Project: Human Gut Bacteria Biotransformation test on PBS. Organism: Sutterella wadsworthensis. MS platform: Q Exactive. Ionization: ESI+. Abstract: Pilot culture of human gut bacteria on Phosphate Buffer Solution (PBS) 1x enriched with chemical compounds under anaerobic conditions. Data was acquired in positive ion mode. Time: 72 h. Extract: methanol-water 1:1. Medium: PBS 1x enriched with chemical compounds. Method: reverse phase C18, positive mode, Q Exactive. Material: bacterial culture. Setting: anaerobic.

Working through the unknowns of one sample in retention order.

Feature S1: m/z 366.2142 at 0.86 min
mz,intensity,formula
70.0657,4,C4H8N+
84.0810,3,
86.0967,15,C5H12N+
110.0714,59,C5H8N3+
116.0708,6,C5H10NO2+
138.0666,5,C6H8N3O+
166.0614,64,C7H8N3O2+
178.1341,13,C10H16N3+
223.1553,13,C11H19N4O+
234.1239,42,C12H16N3O2+
235.1187,12,C11H15N4O2+
251.1505,100,C12H19N4O2+
253.1298,6,C11H17N4O3+
366.2133,15,C17H28N5O4+ (precursor)
Tentatively CC(C)CC(N)C(=O)NC(Cc1cnc[nH]1)C(=O)N1CCCC1C(=O)O or a related isomer (C17H27N5O4, [M+H]+). (p = 0.52).
Candidates for C17H27N5O4 [M+H]+, with the chance of each: CC(C)CC(N)C(=O)NC(Cc1cnc[nH]1)C(=O)N1CCCC1C(=O)O (0.39) | CCC(C)C(N)C(=O)NC(Cc1cnc[nH]1)C(=O)N1CCCC1C(=O)O (0.17) | not listed (0.44)

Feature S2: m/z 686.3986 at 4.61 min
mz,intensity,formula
70.0655,100,C4H8N+
112.0870,36,C5H10N3+
120.0808,6,C8H10N+
127.0870,12,C6H11N2O+
140.0818,9,C6H10N3O+
154.0968,8,C7H12N3O+
155.0816,18,C7H11N2O2+
157.1086,15,C6H13N4O+
169.1085,53,C7H13N4O+
197.1035,26,C8H13N4O2+
217.1335,9,C13H17N2O+
229.1548,39,C11H21N2O3+
413.2316,6,C25H33O5+
686.3997,12,C33H52N9O7+ (precursor)
Tentatively CCC(C)C(NC(=O)C1CCCN1C(=O)C(Cc1ccccc1)NC(=O)C1CCCN1C(=O)CNC(=O)C(N)CCCNC(=N)N)C(=O)O or a related isomer (C33H51N9O7, [M+H]+). Class: Polypeptides. (p = 0.67).
Candidates for C33H51N9O7 [M+H]+, with the chance of each: CCC(C)C(NC(=O)C1CCCN1C(=O)C(Cc1ccccc1)NC(=O)C1CCCN1C(=O)CNC(=O)C(N)CCCNC(=N)N)C(=O)O (0.67) | not listed (0.33)

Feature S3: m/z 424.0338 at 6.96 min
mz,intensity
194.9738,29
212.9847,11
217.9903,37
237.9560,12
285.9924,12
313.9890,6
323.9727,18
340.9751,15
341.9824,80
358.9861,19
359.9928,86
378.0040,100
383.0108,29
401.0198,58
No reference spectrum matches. Formula candidates: C17H14NO10S+ (score 0.13, explains 72%).

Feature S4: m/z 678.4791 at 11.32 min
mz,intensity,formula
57.0704,12,C4H9+
71.0859,32,C5H11+
85.1014,16,C6H13+
87.0441,18,C4H7O2+
89.0599,100,C4H9O2+
121.0651,15,C8H9O+
131.0702,7,C6H11O3+
133.0860,53,C6H13O3+
147.0803,12,C10H11O+
165.0901,7,C10H13O2+
177.1127,14,C8H17O4+
247.2055,21,C17H27O+
291.2321,24,C19H31O2+
530.3140,7,
Tentatively CC(C)CCCCCCc1ccc(OCCOCCOCCOCCOCCOCCOCCOCCOCCOCCO)cc1 or a related isomer (C35H64O11, [M+NH4]+). Class: Phenol ethers. (p = 0.52).
Candidates for C35H64O11 [M+NH4]+, with the chance of each: CCCCCCCCCc1ccc(OCCOCCOCCOCCOCCOCCOCCOCCOCCOCCO)cc1 (0.29) | CCCCCCC(C)(C)c1ccc(OCCOCCOCCOCCOCCOCCOCCOCCOCCOCCO)cc1 (0.14) | CC(C)C(C)CC(C)(C)c1ccc(OCCOCCOCCOCCOCCOCCOCCOCCOCCOCCO)cc1 (0.06) | CC(C)CCCCCCc1ccc(OCCOCCOCCOCCOCCOCCOCCOCCOCCOCCO)cc1 (0.03) | not listed (0.48)

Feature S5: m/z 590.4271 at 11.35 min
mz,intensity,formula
57.0704,19,C4H9+
71.0859,21,C5H11+
85.1014,17,C6H13+
87.0441,9,C4H7O2+
89.0598,100,
121.0649,17,C8H9O+
124.1488,6,
133.0859,55,
147.0804,10,C10H11O+
165.0910,12,C10H13O2+
177.1122,13,
247.2055,20,C17H27O+
291.2308,28,
533.7529,7,
Tentatively CCCCCCCCCc1ccc(OCCOCCOCCOCCOCCOCCOCCOCCO)cc1 or a related isomer (C31H56O9, [M+NH4]+). Class: Phenol ethers. (p = 0.53).
Candidates for C31H56O9 [M+NH4]+, with the chance of each: CCCCCCCCCc1ccc(OCCOCCOCCOCCOCCOCCOCCOCCO)cc1 (0.42) | CCCCCCC(C)(C)c1ccc(OCCOCCOCCOCCOCCOCCOCCOCCO)cc1 (0.07) | CCC(C)CCC(CC)c1ccc(OCCOCCOCCOCCOCCOCCOCCOCCO)cc1 (0.03) | not listed (0.48)

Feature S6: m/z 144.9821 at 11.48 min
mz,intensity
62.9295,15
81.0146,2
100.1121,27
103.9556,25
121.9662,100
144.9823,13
Likely inorganic or metal-containing ion. (p = 0.80)

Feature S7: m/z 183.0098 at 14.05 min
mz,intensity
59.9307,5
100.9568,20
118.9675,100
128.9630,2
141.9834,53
Likely inorganic or metal-containing ion. (p = 0.80)
